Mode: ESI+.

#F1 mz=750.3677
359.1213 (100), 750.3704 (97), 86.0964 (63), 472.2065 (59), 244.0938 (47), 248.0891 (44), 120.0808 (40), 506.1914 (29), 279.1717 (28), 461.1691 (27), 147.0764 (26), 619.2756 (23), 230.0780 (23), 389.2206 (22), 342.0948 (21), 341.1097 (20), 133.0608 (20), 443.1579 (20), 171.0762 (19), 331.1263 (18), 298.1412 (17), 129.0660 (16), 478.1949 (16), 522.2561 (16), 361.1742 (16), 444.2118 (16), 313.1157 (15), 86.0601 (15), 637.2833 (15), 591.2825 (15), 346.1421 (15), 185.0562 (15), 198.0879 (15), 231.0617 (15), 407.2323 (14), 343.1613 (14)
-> Fragments with one fitting formula: 171.0762 C7H11N2O3+, 147.0764 C5H11N2O3+, 129.0660 C5H9N2O2+, 120.0808 C8H10N+, 86.0964 C5H12N+, 86.0601 C4H8NO+. It comes off at 271 s.

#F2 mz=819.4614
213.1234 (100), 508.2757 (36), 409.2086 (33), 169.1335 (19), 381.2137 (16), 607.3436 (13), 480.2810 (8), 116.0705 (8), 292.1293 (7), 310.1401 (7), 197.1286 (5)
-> Tentative composition C39H63N8O11+. It comes off at 271 s.
Assigned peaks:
607.3436 = C29H47N6O8+
213.1234 = C10H17N2O3+
197.1286 = C10H17N2O2+
169.1335 = C9H17N2O+
116.0705 = C5H10NO2+

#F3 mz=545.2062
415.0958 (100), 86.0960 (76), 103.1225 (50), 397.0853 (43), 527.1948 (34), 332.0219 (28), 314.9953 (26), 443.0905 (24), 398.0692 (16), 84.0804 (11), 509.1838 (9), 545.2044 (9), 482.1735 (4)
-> Candidate ion formulas, none certain: C27H26FN8O4+, score 0.82; C20H34N4NaO12+, score 0.13. Top candidate: [M+H]+ of C27H25FN8O4. If C27H26FN8O4+: fragment formulas: 527.1948 C27H24FN8O3+, 509.1838 C27H22FN8O2+, 482.1735 C26H21FN7O2+, 443.0905 C22H12FN6O4+, 103.1225 C5H15N2+, 86.0960 C5H12N+, 84.0804 C5H10N+. Neutral losses: H2O to 527.1948. It comes off at 271 s.

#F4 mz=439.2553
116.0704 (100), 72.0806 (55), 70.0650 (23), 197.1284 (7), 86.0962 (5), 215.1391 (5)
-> Likely formula C21H34N4O6 ([M+H]+, ion C21H35N4O6+). It comes off at 272 s.
Assigned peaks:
215.1391 = C10H19N2O3+
197.1284 = C10H17N2O2+
116.0704 = C5H10NO2+
86.0962 = C5H12N+
72.0806 = C4H10N+
70.0650 = C4H8N+

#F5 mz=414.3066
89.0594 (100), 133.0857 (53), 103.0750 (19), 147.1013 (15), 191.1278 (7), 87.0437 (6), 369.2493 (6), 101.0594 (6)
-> Fragments with one fitting formula: 147.1013 C7H15O3+, 103.0750 C5H11O2+, 101.0594 C5H9O2+, 89.0594 C4H9O2+, 87.0437 C4H7O2+. It comes off at 272 s.

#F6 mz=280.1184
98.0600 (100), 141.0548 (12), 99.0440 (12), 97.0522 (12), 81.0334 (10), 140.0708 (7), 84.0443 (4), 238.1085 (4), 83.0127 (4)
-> Tentative composition C14H18NO5+. It comes off at 274 s.
Assigned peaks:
141.0548 = C7H9O3+
140.0708 = C7H10NO2+
99.0440 = C5H7O2+
98.0600 = C5H8NO+
84.0443 = C4H6NO+
83.0127 = C4H3O2+
81.0334 = C5H5O+

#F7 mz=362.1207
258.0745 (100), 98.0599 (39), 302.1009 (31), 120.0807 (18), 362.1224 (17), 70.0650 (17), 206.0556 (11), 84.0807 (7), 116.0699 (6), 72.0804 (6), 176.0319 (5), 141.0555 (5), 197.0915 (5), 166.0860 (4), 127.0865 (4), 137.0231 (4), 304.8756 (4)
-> Candidate ion formulas, none certain: C14H24N3O4S2+, score 0.35. Fragments with one fitting formula: 120.0807 C8H10N+, 98.0599 C5H8NO+, 84.0807 C5H10N+, 72.0804 C4H10N+, 70.0650 C4H8N+. It comes off at 274 s.

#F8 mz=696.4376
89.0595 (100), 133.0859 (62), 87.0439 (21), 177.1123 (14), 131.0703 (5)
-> Likely HO-PEG15-OH, OCCOCCOCCOCCOCCOCCOCCOCCOCCOCCOCCOCCOCCOCCOCCO (C30H62O16, [M+NH4]+). Likely class: Organooxygen compounds. It comes off at 274 s.
Assigned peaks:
177.1123 = C8H17O4+ from *CCOCCOCCOCCO
131.0703 = C6H11O3+
89.0595 = C4H9O2+ from *CCOCCO
87.0439 = C4H7O2+
Chance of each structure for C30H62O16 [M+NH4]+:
HO-PEG15-OH, OCCOCCOCCOCCOCCOCCOCCOCCOCCOCCOCCOCCOCCOCCOCCO 89%
not listed 11%

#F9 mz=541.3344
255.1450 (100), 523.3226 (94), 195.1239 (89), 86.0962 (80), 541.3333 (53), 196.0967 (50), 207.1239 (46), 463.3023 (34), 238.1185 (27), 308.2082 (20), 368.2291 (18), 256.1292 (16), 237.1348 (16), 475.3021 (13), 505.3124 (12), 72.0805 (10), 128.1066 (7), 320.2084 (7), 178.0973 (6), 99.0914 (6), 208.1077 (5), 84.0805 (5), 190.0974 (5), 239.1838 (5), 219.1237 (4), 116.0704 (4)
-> Candidate ion formulas, none certain: C25H45N6O7+, score 0.10. Neutral losses: H2O to 523.3226, 2 H2O to 505.3124. Fragments with one fitting formula: 128.1066 C7H14NO+, 99.0914 C5H11N2+, 86.0962 C5H12N+, 84.0805 C5H10N+, 72.0805 C4H10N+. It comes off at 275 s.

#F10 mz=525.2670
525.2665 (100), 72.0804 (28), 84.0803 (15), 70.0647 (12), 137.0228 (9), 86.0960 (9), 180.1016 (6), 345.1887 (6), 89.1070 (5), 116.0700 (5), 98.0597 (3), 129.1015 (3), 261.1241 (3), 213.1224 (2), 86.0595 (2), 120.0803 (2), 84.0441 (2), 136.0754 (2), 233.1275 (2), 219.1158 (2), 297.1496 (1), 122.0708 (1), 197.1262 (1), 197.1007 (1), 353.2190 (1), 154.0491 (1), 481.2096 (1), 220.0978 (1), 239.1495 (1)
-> Candidate ion formulas, none certain: C23H37N6O8+, score 0.10. Fragments with one fitting formula: 137.0228 C7H5O3+, 136.0754 C8H10NO+, 120.0803 C8H10N+, 98.0597 C5H8NO+, 89.1070 C4H13N2+, 86.0960 C5H12N+, 86.0595 C4H8NO+, 84.0803 C5H10N+, 84.0441 C4H6NO+, 72.0804 C4H10N+, 70.0647 C4H8N+. It comes off at 275 s.

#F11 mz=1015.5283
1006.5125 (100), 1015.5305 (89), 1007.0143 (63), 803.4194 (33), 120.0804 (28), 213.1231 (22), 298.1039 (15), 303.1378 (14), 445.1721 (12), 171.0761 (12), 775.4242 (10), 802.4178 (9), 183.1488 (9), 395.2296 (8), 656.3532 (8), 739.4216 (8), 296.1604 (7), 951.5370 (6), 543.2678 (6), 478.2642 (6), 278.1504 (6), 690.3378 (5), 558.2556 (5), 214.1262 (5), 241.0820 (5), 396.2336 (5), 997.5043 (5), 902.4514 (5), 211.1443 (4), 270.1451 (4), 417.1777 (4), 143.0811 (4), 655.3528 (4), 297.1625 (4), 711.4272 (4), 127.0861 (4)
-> Tentative composition C52H67N14O8+. This ion alone may not settle the call. It comes off at 275 s.

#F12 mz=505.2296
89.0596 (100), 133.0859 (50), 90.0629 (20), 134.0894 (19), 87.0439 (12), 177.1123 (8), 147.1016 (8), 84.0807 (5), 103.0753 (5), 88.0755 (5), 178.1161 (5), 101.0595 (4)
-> Fragments with one fitting formula: 147.1016 C7H15O3+, 89.0596 C4H9O2+, 87.0439 C4H7O2+, 84.0807 C5H10N+. It comes off at 277 s.

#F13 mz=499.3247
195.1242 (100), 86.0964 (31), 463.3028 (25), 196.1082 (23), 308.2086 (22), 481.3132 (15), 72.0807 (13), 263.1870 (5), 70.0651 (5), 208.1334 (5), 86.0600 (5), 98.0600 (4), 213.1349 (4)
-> Neutral losses: H2O to 481.3132, 2 H2O to 463.3028. Fragments with one fitting formula: 86.0964 C5H12N+, 72.0807 C4H10N+, 70.0651 C4H8N+. It comes off at 277 s.

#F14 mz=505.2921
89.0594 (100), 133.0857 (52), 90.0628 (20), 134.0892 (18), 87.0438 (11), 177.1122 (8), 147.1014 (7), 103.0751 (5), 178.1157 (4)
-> Fragments with one fitting formula: 147.1014 C7H15O3+, 89.0594 C4H9O2+, 87.0438 C4H7O2+. It comes off at 278 s.

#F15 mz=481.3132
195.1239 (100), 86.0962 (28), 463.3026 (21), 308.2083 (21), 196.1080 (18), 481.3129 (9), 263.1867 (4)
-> Likely formula C23H40N6O5 ([M+H]+, ion C23H41N6O5+). This ion alone may not settle the call. It comes off at 278 s.
Assigned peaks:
481.3129 = C23H41N6O5+ precursor
463.3026 = C23H39N6O4+ (loss of H2O)
308.2083 = C15H26N5O2+
263.1867 = C14H23N4O+
196.1080 = C9H14N3O2+
195.1239 = C9H15N4O+
86.0962 = C5H12N+

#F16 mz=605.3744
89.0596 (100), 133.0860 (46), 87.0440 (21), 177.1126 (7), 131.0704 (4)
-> Tentative composition C27H57O14+. It comes off at 278 s.
Assigned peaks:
177.1126 = C8H17O4+
131.0704 = C6H11O3+
89.0596 = C4H9O2+
87.0440 = C4H7O2+

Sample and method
Organism: Burkholderia
Acquired on: Orbitrap ID-X
Extract: XAD resin
Medium: M9
Method: Orbitrap ID-X LC-MS/MS
Dataset: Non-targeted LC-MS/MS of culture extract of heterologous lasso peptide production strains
